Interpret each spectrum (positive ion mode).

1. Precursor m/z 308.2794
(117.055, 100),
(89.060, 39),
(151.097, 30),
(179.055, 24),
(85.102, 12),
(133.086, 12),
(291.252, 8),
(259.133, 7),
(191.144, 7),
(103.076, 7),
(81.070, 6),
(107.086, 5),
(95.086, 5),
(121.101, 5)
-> [M+NH4]+ of C16H34O4; a weak lead is 2-[2-(2-decoxyethoxy)ethoxy]ethanol, CCCCCCCCCCOCCOCCOCCO or something close to it. Class: Organooxygen compounds. Confidence 0.51. RT = 10.3 min.
Possible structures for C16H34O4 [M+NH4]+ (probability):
  2-[2-(2-decoxyethoxy)ethoxy]ethanol, CCCCCCCCCCOCCOCCOCCO, p=0.16
  not listed, p=0.84
Annotated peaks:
  81.070: C6H9+
  85.102: C6H13+
  95.086: C7H11+
  103.076: C5H11O2+
  107.086: C8H11+
  117.055: C5H9O3+
  121.101: C9H13+
  151.097: C6H15O4+

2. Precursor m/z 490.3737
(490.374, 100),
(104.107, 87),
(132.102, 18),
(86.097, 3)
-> [M+H]+ of C26H51NO7; probably LDGCC 16:0, CCCCCCCCCCCCCCCC(=O)OCC(O)COC(OCC[N+](C)(C)C)C(=O)[O-] or a near isomer. Confidence 0.83. RT = 10.3 min.
Possible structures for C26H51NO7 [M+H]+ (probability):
  LDGCC 16:0, CCCCCCCCCCCCCCCC(=O)OCC(O)COC(OCC[N+](C)(C)C)C(=O)[O-], p=0.83
  not listed, p=0.17
Annotated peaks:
  104.107: C5H14NO+
  132.102: C6H14NO2+
  490.374: C26H52NO7+ (precursor)

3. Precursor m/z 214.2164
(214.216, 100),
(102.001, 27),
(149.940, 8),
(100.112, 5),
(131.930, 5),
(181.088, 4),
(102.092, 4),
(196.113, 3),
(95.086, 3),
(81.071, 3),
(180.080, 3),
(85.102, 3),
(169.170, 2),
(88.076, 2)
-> Best ion formula, uncertain: C13H28NO+. RT = 10.3 min

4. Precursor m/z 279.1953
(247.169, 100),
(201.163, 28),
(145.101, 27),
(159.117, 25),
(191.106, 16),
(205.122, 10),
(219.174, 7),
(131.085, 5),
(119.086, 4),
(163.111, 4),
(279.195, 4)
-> Ion formula C17H27O3+; adduct and structure open. RT = 10.3 min

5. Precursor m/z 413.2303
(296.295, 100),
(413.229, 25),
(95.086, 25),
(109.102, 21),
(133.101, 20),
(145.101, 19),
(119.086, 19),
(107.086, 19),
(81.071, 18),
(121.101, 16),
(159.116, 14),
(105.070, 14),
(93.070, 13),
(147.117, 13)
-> Fragments with one fitting formula: 147.117 C11H15+, 121.101 C9H13+, 119.086 C9H11+, 109.102 C8H13+, 107.086 C8H11+, 105.070 C8H9+, 95.086 C7H11+, 93.070 C7H9+, 81.071 C6H9+. RT = 10.4 min

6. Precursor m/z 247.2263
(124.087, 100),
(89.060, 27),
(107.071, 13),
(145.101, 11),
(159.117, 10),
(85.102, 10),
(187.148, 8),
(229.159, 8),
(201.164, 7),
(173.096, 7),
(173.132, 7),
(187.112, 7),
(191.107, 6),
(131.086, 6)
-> C14H31O3+; most likely C14H30O3 as [M+H]+. No structure assigned. RT = 10.4 min

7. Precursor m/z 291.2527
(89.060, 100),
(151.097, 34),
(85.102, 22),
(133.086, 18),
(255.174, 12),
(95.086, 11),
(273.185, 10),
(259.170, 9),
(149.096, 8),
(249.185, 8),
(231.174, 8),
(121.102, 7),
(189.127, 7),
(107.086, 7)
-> C16H35O4+; most likely C16H34O4 as [M+H]+. No structure assigned. This scan alone may not settle the call. Confidence 0.87. RT = 10.4 min.
Possible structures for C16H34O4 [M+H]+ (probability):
  2-[2-(2-decoxyethoxy)ethoxy]ethanol, CCCCCCCCCCOCCOCCOCCO, p=0.21
  not listed, p=0.79
Annotated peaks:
  85.102: C6H13+
  95.086: C7H11+
  107.086: C8H11+
  121.102: C9H13+
  151.097: C6H15O4+

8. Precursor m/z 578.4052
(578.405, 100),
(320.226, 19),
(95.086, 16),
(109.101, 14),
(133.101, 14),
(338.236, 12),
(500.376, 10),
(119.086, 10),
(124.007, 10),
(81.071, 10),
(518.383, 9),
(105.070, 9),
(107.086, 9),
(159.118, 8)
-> Ion formula C33H56NO7+; adduct and structure open. Confidence 1.00. RT = 10.4 min.
Annotated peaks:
  81.071: C6H9+
  95.086: C7H11+
  105.070: C8H9+
  107.086: C8H11+
  109.101: C8H13+
  119.086: C9H11+
  159.118: C12H15+
  500.376: C31H50NO4+
  578.405: C33H56NO7+ (precursor)

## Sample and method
Source given for the study: environmental samples
Mass spectrometer: Q Exactive
Preparation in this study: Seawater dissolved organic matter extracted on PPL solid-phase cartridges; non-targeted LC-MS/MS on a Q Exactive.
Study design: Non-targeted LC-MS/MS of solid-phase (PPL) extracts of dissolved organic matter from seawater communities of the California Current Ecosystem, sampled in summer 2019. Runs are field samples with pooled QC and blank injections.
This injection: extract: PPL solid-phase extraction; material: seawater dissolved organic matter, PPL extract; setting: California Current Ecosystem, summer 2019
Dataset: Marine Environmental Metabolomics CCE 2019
